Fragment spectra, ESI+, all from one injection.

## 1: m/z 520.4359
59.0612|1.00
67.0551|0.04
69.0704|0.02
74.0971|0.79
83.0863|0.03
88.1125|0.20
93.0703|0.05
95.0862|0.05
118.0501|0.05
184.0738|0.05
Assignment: By mass alone: 88.1125 C5H14N+, 74.0971 C4H12N+, 59.0612 C2H7N2+. tR 4.6 min.

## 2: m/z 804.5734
60.0816|0.04 [C3H10N+]
86.0970|0.21 [C5H12N+]
104.1075|0.03
124.9999|0.11 [C2H6O4P+]
184.0734|1.00
185.0768|0.06
804.5768|0.09 [C43H83NO10P+ (precursor)]
Assignment: Best ion formula, uncertain: C43H83NO10P+. tR 4.5 min.

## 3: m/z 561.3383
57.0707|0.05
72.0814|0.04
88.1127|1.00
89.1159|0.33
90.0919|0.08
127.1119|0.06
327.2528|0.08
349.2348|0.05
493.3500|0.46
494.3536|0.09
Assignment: By mass alone: 90.0919 C4H12NO+, 88.1127 C5H14N+, 57.0707 C4H9+. tR 4.7 min.

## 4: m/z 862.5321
86.0970|0.37 [C5H12N+]
125.0002|0.09
146.9814|0.08
184.0734|1.00
185.0775|0.07
611.4649|0.05
643.4904|0.29
644.4946|0.08
803.4631|0.12 [C43H73KO9P+ (loss of C3H9N)]
862.5322|0.33 [C46H82KNO9P+ (precursor)]
Assignment: Probably PC 38:5;O, C46H82NO9P, as [M+K]+. Another ion of the same compound would help confirm this. tR 4.7 min.

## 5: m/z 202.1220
102.0917|0.02
145.0886|0.01
173.0836|0.01
174.0913|0.42 [C11H12NO+ (loss of C2H4)]
175.0949|0.03
202.1226|1.00 [C13H16NO+ (precursor)]
Assignment: [M+H]+ of C13H15NO; best candidate, uncertain: 6-ethoxy-2,4-dimethylquinoline, CCOc1ccc2nc(C)cc(C)c2c1. tR 4.7 min.
Structure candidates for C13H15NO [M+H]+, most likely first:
- 6-ethoxy-2,4-dimethylquinoline, CCOc1ccc2nc(C)cc(C)c2c1: 0.66
- not listed: 0.34

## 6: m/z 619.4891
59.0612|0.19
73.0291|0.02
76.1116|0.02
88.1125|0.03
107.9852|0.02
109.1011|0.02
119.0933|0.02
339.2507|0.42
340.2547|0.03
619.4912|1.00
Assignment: By mass alone: 88.1125 C5H14N+, 59.0612 C2H7N2+. tR 4.6 min.

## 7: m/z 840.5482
60.0815|0.03
86.0970|0.18 [C5H12N+]
125.0000|0.11
184.0733|1.00
185.0767|0.02
840.5508|0.12 [C44H84KNO9P+ (precursor)]
Assignment: Best ion formula, uncertain: C44H84KNO9P+. Another ion of the same compound would help confirm this. tR 4.7 min.

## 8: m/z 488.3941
57.0707|0.40 [C4H9+]
67.0549|0.07 [C5H7+]
109.1015|0.13 [C8H13+]
127.1118|0.49 [C8H15O+]
128.1152|0.02
327.2526|1.00 [C19H35O4+]
328.2560|0.15
Assignment: Best ion formula, uncertain: C27H54NO6+. tR 4.6 min.

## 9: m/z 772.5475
60.0816|0.04
86.0970|0.20 [C5H12N+]
104.1073|0.02
124.9999|0.10 [C2H6O4P+]
184.0733|1.00
185.0771|0.02
493.3498|0.02
772.5471|0.17 [C42H79NO9P+ (precursor)]
Assignment: Probably PC 34:3;O, C42H78NO9P, as [M+H]+. tR 4.7 min.

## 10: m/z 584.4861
72.0815|0.38
81.0705|0.37 [C6H9+]
95.0861|0.39 [C7H11+]
111.0444|0.65 [C6H7O2+]
114.0916|0.56
115.0757|0.34 [C6H11O2+]
115.1233|0.58
129.0548|0.33 [C6H9O3+]
143.0702|0.29 [C7H11O3+]
549.4509|1.00 [C34H61O5+ (loss of H2O + NH3)]
Assignment: Composition C34H66NO6+; not identified further. A better scan would help confirm this. tR 4.6 min.

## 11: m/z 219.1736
95.0497|0.02 [C6H7O+]
121.1014|0.02 [C9H13+ (loss of C6H10O)]
133.1013|0.02 [C10H13+ (loss of C5H10O)]
141.0006|0.04
148.0755|0.02
164.1067|0.02
190.1225|0.02
203.1432|0.20 [C14H19O+ (loss of CH4)]
204.1472|0.02
219.1743|1.00 [C15H23O+ (precursor)]
Assignment: C15H23O+; most likely C15H22O as [M+H]+. No structure assigned. A better scan would help confirm this. tR 4.7 min.

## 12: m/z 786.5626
60.0817|0.04
86.0970|0.19 [C5H12N+]
125.0000|0.11 [C2H6O4P+]
184.0733|1.00
185.0770|0.03
219.1743|0.04 [C15H23O+]
317.0552|0.09
754.5352|0.10
755.5443|0.03
786.5651|0.07 [C43H81NO9P+ (precursor)]
Assignment: Best ion formula, uncertain: C43H81NO9P+. tR 4.6 min.

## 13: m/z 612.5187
59.0611|0.33
81.0705|0.32 [C6H9+]
95.0860|0.30 [C7H11+]
111.0445|0.28 [C6H7O2+]
142.9483|0.43
143.0704|0.26 [C7H11O3+]
279.2320|0.26 [C18H31O2+]
493.3500|0.35
549.4534|1.00 [C34H61O5+ (loss of C2H9NO)]
550.4548|0.30
Assignment: Best ion formula, uncertain: C36H70NO6+. tR 4.6 min.

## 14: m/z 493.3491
57.0707|0.23 [C4H9+]
67.0549|0.03 [C5H7+]
102.1281|0.02
109.1015|0.06 [C8H13+]
127.1118|0.22 [C8H15O+]
327.2526|0.19
328.2558|0.03
349.2347|0.14 [C19H34NaO4+]
350.2390|0.01
493.3498|1.00 [C27H50NaO6+ (precursor)]
Assignment: Best ion formula, uncertain: C27H50NaO6+. tR 4.6 min.

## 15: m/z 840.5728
60.0816|0.04 [C3H10N+]
86.0970|0.20 [C5H12N+]
104.1075|0.03
124.9999|0.10
184.0733|1.00
185.0771|0.03
822.5642|0.04 [C44H82NNaO9P+ (loss of H2O)]
840.5630|0.07
Assignment: Best ion formula, uncertain: C44H84NNaO10P+. Another ion of the same compound would help confirm this. tR 4.5 min.

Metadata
Source: Homo sapiens
Study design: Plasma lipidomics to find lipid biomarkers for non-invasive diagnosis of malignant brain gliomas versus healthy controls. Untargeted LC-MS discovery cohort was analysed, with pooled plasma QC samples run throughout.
Extract: chloroform/methanol (2:1)
Material: plasma
Project: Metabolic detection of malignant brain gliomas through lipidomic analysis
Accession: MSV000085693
